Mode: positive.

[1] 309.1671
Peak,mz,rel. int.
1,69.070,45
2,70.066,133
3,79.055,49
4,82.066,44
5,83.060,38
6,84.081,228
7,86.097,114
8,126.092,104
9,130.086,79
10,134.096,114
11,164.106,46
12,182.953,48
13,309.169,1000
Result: By mass alone: 130.086 C6H12NO2+, 126.092 C7H12NO+, 86.097 C5H12N+, 84.081 C5H10N+, 83.060 C4H7N2+, 82.066 C5H8N+, 79.055 C6H7+, 70.066 C4H8N+, 69.070 C5H9+. Often a marker: 86.097 (leucine or isoleucine immonium), 84.081 (lysine or pipecolate immonium), 70.066 (proline immonium); isomers are possible. It comes off at 177 s.

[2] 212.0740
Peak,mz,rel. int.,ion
1,56.966,36,
2,70.066,130,C4H8N+
3,82.066,36,C5H8N+
4,84.082,103,C5H10N+
5,86.097,31,
6,94.066,146,C6H8N+
7,108.081,55,C7H10N+
8,120.081,337,C8H10N+ loss of C2H4O2S
9,134.096,179,C9H12N+ loss of CH2O2S
10,138.055,26,C7H8NO2+ loss of C3H6S
11,148.112,44,C10H14N+ loss of O2S
12,152.071,54,C8H10NO2+ loss of C2H4S
13,164.071,643,C9H10NO2+ loss of CH4S
14,166.068,261,C9H12NS+ loss of CH2O2
15,166.122,48,
16,178.086,206,C10H12NO2+ loss of H2S
17,194.117,26,
18,212.074,1000,C10H14NO2S+ (precursor)
Result: Tentative composition C10H14NO2S+. It comes off at 177 s.
Candidates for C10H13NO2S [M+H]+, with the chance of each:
  2-anilino-4-sulfanylbutanoic acid, O=C(O)C(CCS)Nc1ccccc1 0.27
  3-phenyl-2-(sulfanylmethylamino)propanoic acid, O=C(O)C(Cc1ccccc1)NCS 0.17
  none of these 0.56

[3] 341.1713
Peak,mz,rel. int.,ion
1,70.066,96,C4H8N+
2,84.081,102,C5H10N+
3,86.097,164,C5H12N+
4,100.076,51,C5H10NO+
5,112.076,1000,C6H10NO+
6,112.113,59,C7H14N+
7,114.092,257,C6H12NO+
8,138.092,170,C8H12NO+
9,140.071,144,C7H10NO2+
10,154.086,55,C8H12NO2+
11,158.117,61,C8H16NO2+
12,182.081,504,C9H12NO3+
13,210.076,444,C10H12NO4+
14,225.160,80,C12H21N2O2+
15,227.103,57,C10H15N2O4+
16,251.138,194,
17,295.165,317,
18,341.167,266,
Result: Tentative composition C16H25N2O6+. It comes off at 177 s.

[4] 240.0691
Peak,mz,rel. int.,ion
1,83.013,148,C4H3O2+
2,94.066,39,
3,103.022,30,
4,110.060,59,C6H8NO+
5,118.065,39,
6,120.081,401,C8H10N+
7,131.016,262,C5H7O2S+
8,134.097,47,C9H12N+
9,146.060,36,
10,164.071,1000,C9H10NO2+ loss of C2H4OS
11,165.074,50,
12,166.068,91,C9H12NS+ loss of C2H2O3
13,178.086,66,C10H12NO2+ loss of CH2OS
14,192.066,106,C10H10NO3+ loss of CH4S
15,212.074,273,C10H14NO2S+ loss of CO
16,240.069,261,C11H14NO3S+ (precursor)
Result: Tentative composition C11H14NO3S+. It comes off at 178 s.
Candidates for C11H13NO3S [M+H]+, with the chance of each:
  CSCCC1C(=O)OCc2ccc(C=O)n21 0.10
  none of these 0.90

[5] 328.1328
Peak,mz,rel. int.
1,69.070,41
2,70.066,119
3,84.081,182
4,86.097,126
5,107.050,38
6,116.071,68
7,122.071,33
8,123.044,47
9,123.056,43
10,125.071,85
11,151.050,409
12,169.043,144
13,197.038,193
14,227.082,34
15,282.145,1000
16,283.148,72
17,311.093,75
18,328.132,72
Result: By mass alone: 151.050 C7H7N2O2+, 125.071 C6H9N2O+, 116.071 C5H10NO2+, 86.097 C5H12N+, 84.081 C5H10N+. Often a marker: 84.081 (lysine or pipecolate immonium); isomers are possible. It comes off at 178 s.

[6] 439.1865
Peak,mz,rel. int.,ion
1,70.066,103,C4H8N+
2,72.081,354,C4H10N+
3,84.081,165,C5H10N+
4,86.097,84,C5H12N+
5,120.081,54,C8H10N+
6,147.044,169,C9H7O2+
7,201.055,1000,C12H9O3+
8,202.059,50,
9,204.101,194,
10,256.060,684,C14H10NO4+
11,257.064,64,
12,291.066,78,C18H11O4+
13,292.201,80,
14,298.107,246,C17H16NO4+
15,315.133,60,
16,323.091,354,C19H15O5+
17,422.160,343,C24H24NO6+ loss of NH3
18,439.187,698,C24H27N2O6+ (precursor)
Result: Likely formula C24H26N2O6 ([M+H]+, ion C24H27N2O6+). It comes off at 179 s.

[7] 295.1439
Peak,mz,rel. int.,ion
1,55.055,101,C4H7+
2,59.050,22,
3,83.050,56,C5H7O+
4,101.060,140,C5H9O2+
5,195.092,608,C13H11N2+
6,196.095,42,
7,295.144,1000,C18H19N2O2+ (precursor)
Result: [M+H]+ of C18H18N2O2; best candidate, uncertain: 5-(2-phenylbenzimidazol-1-yl)pentanoic acid, O=C(O)CCCCn1c(-c2ccccc2)nc2ccccc21. It comes off at 179 s.
Candidates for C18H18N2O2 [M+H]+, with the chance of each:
  5-(2-phenylbenzimidazol-1-yl)pentanoic acid, O=C(O)CCCCn1c(-c2ccccc2)nc2ccccc21 0.62
  5-(acridin-9-ylamino)pentanoic acid, O=C(O)CCCCNc1c2ccccc2nc2ccccc12 0.03
  none of these 0.35

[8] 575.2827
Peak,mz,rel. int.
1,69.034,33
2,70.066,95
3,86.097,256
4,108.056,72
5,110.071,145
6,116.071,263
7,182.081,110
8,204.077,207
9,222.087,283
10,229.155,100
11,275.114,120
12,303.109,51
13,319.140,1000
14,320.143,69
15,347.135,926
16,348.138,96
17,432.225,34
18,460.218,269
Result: By mass alone: 116.071 C5H10NO2+, 110.071 C5H8N3+, 108.056 C5H6N3+, 86.097 C5H12N+. Often a marker: 86.097 (leucine or isoleucine immonium); isomers are possible. It comes off at 179 s.

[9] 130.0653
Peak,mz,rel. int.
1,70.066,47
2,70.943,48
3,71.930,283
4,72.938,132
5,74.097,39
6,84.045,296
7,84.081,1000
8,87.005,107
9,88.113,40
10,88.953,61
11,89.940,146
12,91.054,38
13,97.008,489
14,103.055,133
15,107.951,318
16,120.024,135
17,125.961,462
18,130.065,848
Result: Tentative composition C9H8N+. This scan alone may not settle the call. Some main peaks are unassigned, so the spectrum may be mixed. It comes off at 179 s.

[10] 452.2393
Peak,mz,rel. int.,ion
1,70.066,34,
2,86.097,239,C5H12N+
3,100.076,407,C5H10NO+
4,146.081,1000,C6H12NO3+
5,156.066,48,C7H10NO3+
6,213.160,42,C11H21N2O2+
7,241.154,45,C12H21N2O3+
8,259.165,481,C12H23N2O4+
9,287.160,70,C13H23N2O5+
Result: Likely formula C22H33N3O7 ([M+H]+, ion C22H34N3O7+). It comes off at 180 s.

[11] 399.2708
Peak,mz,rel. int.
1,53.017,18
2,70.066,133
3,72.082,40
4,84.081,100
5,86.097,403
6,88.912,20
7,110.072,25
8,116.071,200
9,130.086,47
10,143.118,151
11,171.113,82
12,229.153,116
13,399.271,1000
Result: By mass alone: 171.113 C8H15N2O2+, 143.118 C7H15N2O+, 130.086 C6H12NO2+, 116.071 C5H10NO2+, 110.072 C5H8N3+, 86.097 C5H12N+, 84.081 C5H10N+, 70.066 C4H8N+. Often a marker: 86.097 (leucine or isoleucine immonium), 84.081 (lysine or pipecolate immonium), 70.066 (proline immonium); isomers are possible. Formula candidates: C18H35N6O4+ 0.39. It comes off at 182 s.

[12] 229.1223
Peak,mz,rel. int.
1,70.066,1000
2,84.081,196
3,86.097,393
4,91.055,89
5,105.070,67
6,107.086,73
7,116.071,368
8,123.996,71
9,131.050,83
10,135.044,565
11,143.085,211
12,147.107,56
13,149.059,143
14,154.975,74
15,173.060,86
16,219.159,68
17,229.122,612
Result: By mass alone: 107.086 C8H11+, 105.070 C8H9+, 91.055 C7H7+, 86.097 C5H12N+, 84.081 C5H10N+, 70.066 C4H8N+. Often a marker: 86.097 (leucine or isoleucine immonium), 84.081 (lysine or pipecolate immonium), 70.066 (proline immonium); isomers are possible. It comes off at 182 s.

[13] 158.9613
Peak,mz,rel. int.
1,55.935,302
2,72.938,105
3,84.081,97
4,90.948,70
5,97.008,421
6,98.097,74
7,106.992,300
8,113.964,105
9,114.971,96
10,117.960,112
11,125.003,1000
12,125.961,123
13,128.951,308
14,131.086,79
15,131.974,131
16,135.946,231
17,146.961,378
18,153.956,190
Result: Reads as inorganic or metal-containing ion. It comes off at 182 s.

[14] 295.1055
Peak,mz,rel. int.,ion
1,55.055,60,C4H7+
2,70.066,45,C4H8N+
3,72.081,50,C4H10N+
4,82.066,20,C5H8N+
5,83.050,40,C5H7O+
6,84.081,96,C5H10N+
7,86.097,29,C5H12N+
8,101.060,69,C5H9O2+
9,107.049,16,C7H7O+
10,112.072,20,
11,120.081,32,C8H10N+
12,136.076,43,C8H10NO+
13,195.091,306,C13H11N2+
14,206.117,46,
15,270.940,21,
16,295.105,1000,C15H16N2NaO3+ (precursor)
Result: Likely formula C15H16N2O3 ([M+Na]+, ion C15H16N2NaO3+). This ion alone may not settle the call. It comes off at 182 s.

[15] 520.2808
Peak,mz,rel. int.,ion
1,70.066,174,C4H8N+
2,72.081,58,C4H10N+
3,84.081,158,C5H10N+
4,86.097,126,C5H12N+
5,88.949,46,
6,107.050,200,C7H7O+
7,112.112,136,C7H14N+
8,116.071,142,C5H10NO2+
9,149.060,68,C9H9O2+
10,206.117,1000,C12H16NO2+
11,213.123,50,C10H17N2O3+
12,220.133,186,C13H18NO2+
13,277.191,63,C16H25N2O2+
14,425.242,207,C17H37N4O6S+ loss of C5H5NO
15,452.901,52,
16,520.281,317,C22H42N5O7S+ (precursor)
Result: Likely formula C22H41N5O7S ([M+H]+, ion C22H42N5O7S+). This scan alone may not settle the call. It comes off at 183 s.

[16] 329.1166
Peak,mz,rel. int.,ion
1,72.081,110,C4H10N+
2,84.081,51,C5H10N+
3,86.097,31,
4,115.022,37,
5,124.076,39,
6,126.055,76,C6H8NO2+
7,138.055,32,
8,156.048,47,C7H10NOS+
9,166.032,34,
10,184.043,1000,C8H10NO2S+
11,185.046,50,
12,283.112,92,C13H19N2O3S+ loss of CH2O2
13,329.116,471,C14H21N2O5S+ (precursor)
Result: Tentative composition C14H21N2O5S+. It comes off at 183 s.

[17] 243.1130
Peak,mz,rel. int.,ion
1,70.066,58,C4H8N+
2,84.081,124,C5H10N+
3,86.097,63,
4,106.065,151,C7H8N+
5,124.039,74,C6H6NO2+
6,130.065,412,C9H8N+
7,143.084,50,
8,146.060,82,C9H8NO+ loss of C5H7NO
9,150.055,558,C8H8NO2+ loss of C6H7N
10,156.081,269,C11H10N+ loss of C3H5NO2
11,168.081,45,C12H10N+ loss of C2H5NO2
12,169.088,43,
13,170.096,1000,C12H12N+ loss of C2H3NO2
14,171.100,53,
15,180.083,50,
16,182.096,96,C13H12N+ loss of CH3NO2
17,188.071,134,C11H10NO2+ loss of C3H5N
18,243.113,329,C14H15N2O2+ (precursor)
Result: Tentative composition C14H15N2O2+. It comes off at 184 s.
Candidates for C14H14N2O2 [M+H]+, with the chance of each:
  C=CC1NC(C(=O)O)Cc2c1[nH]c1ccccc21 (in silico) 0.13
  none of these 0.87

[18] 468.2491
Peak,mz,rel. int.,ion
1,70.066,236,C4H8N+
2,72.081,254,C4H10N+
3,84.081,268,C5H10N+
4,86.097,177,C5H12N+
5,140.071,258,C7H10NO2+
6,147.044,289,C9H7O2+
7,148.076,367,C9H10NO+
8,177.055,679,C10H9O3+
9,194.118,143,C11H16NO2+
10,204.102,464,C12H14NO2+
11,234.113,388,C13H16NO3+
12,239.117,121,
13,267.112,120,C16H15N2O2+
14,287.139,394,C16H19N2O3+
15,292.203,217,C16H26N3O2+
16,299.138,211,
17,322.212,182,C17H28N3O3+
18,327.134,1000,C18H19N2O4+
Result: Tentatively COc1cc(C=CC(=O)NCCCCNCCCNC(=O)C=Cc2ccc(O)cc2)ccc1O or a related isomer (C26H33N3O5, [M+H]+). It comes off at 184 s.
Candidates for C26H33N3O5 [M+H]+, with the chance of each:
  COc1cc(C=CC(=O)NCCCN(CCCCN)C(=O)C=Cc2ccc(O)cc2)ccc1O 0.22
  COc1cc(C=CC(=O)N(CCCCN)CCCNC(=O)C=Cc2ccc(O)cc2)ccc1O 0.21
  COc1cc(C=CC(=O)N(CCCN)CCCCNC(=O)C=Cc2ccc(O)cc2)ccc1O 0.05
  COc1cc(C=CC(=O)NCCCCNCCCNC(=O)C=Cc2ccc(O)cc2)ccc1O 0.03
  none of these 0.49

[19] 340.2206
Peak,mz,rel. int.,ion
1,70.066,93,C4H8N+
2,84.081,229,C5H10N+
3,86.097,140,C5H12N+
4,110.072,92,C5H8N3+
5,121.064,50,C8H9O+
6,129.056,48,
7,130.086,50,C6H12NO2+
8,181.097,89,C9H13N2O2+
9,208.028,65,
10,237.090,69,
11,253.189,134,C12H26N2NaO2+ loss of C3H5NO2
12,265.086,262,
13,291.065,74,
14,297.114,101,
15,310.210,132,C14H29N3NaO3+ loss of CH2O
16,323.093,86,
17,323.158,114,
18,340.221,1000,C15H31N3NaO4+ (precursor)
Result: Likely formula C15H31N3O4 ([M+Na]+, ion C15H31N3NaO4+). This ion alone may not settle the call. It comes off at 184 s.

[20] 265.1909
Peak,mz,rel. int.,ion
1,55.055,173,C4H7+
2,59.050,37,C3H7O+
3,61.012,38,
4,70.066,44,C4H8N+
5,72.081,52,C4H10N+
6,83.050,135,C5H7O+
7,84.081,145,C5H10N+
8,95.050,38,C6H7O+
9,101.060,362,C5H9O2+
10,109.076,212,C6H9N2+
11,120.080,83,C8H10N+
12,165.138,413,C10H17N2+
13,209.130,60,
14,244.162,41,
15,265.191,1000,C15H25N2O2+ (precursor)
Result: Tentative composition C15H25N2O2+. It comes off at 184 s.

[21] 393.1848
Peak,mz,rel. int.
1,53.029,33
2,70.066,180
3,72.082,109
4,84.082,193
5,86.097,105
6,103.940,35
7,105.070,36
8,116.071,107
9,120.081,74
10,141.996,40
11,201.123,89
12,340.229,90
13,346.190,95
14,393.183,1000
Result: By mass alone: 120.081 C8H10N+, 116.071 C5H10NO2+, 105.070 C8H9+, 86.097 C5H12N+, 70.066 C4H8N+. Often a marker: 120.081 (phenylalanine immonium), 86.097 (leucine or isoleucine immonium), 70.066 (proline immonium); isomers are possible. It comes off at 185 s.

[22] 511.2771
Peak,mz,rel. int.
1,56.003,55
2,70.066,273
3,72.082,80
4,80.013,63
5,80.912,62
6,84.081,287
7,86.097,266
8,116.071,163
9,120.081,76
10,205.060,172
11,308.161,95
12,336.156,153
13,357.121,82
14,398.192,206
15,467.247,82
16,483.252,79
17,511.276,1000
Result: By mass alone: 120.081 C8H10N+, 116.071 C5H10NO2+, 86.097 C5H12N+, 84.081 C5H10N+. Often a marker: 120.081 (phenylalanine immonium), 86.097 (leucine or isoleucine immonium), 84.081 (lysine or pipecolate immonium); isomers are possible. It comes off at 185 s.

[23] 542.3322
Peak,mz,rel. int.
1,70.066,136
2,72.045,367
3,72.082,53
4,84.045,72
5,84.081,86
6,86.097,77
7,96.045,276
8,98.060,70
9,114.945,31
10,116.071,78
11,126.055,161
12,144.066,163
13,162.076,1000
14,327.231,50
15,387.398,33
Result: Formula candidates: C28H48NO9+ 0.73. If C28H48NO9+: assigned ions: 162.076 C6H12NO4+, 144.066 C6H10NO3+, 126.055 C6H8NO2+, 116.071 C5H10NO2+, 98.060 C5H8NO+, 96.045 C5H6NO+, 86.097 C5H12N+, 84.081 C5H10N+, 84.045 C4H6NO+, 72.082 C4H10N+, 72.045 C3H6NO+, 70.066 C4H8N+. It comes off at 185 s.

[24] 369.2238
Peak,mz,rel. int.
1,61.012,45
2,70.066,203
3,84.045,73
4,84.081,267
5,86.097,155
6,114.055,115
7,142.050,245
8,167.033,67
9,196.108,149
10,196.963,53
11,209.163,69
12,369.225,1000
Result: By mass alone: 142.050 C6H8NO3+, 114.055 C5H8NO2+, 86.097 C5H12N+, 84.081 C5H10N+, 84.045 C4H6NO+, 70.066 C4H8N+. Often a marker: 86.097 (leucine or isoleucine immonium), 84.081 (lysine or pipecolate immonium), 84.045 (glutamate or glutamine fragment); isomers are possible. It comes off at 185 s.

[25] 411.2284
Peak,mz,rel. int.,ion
1,70.066,162,C4H8N+
2,72.081,198,C4H10N+
3,84.081,102,C5H10N+
4,86.097,107,C5H12N+
5,107.049,235,C7H7O+
6,108.081,80,C7H10N+
7,130.087,53,C6H12NO2+
8,138.091,744,C8H12NO+
9,168.101,373,C9H14NO2+
10,180.102,1000,C10H14NO2+
11,181.106,67,
12,214.123,54,C14H16NO+
13,274.143,731,
14,275.147,71,
15,305.185,56,
16,340.226,75,
17,357.253,53,
18,393.224,69,
Result: Likely formula C24H30N2O4 ([M+H]+, ion C24H31N2O4+). It comes off at 186 s.

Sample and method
Organism or sample type: Rattus norvegicus
Acquired on: Q Exactive
Study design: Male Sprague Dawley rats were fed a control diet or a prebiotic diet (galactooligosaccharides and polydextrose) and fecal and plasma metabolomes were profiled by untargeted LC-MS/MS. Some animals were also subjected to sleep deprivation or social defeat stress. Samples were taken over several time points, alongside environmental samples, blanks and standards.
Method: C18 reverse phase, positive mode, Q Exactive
Strain: Sprague Dawley
Time: time point 1
Extract: methanol-water methanol-water (1:1)
Material: feces
Treatment: control diet
Latitude and longitude as deposited: 42.06 N, 87.67 W
Data set: ONR Primary - Stool and Plasma
Keywords: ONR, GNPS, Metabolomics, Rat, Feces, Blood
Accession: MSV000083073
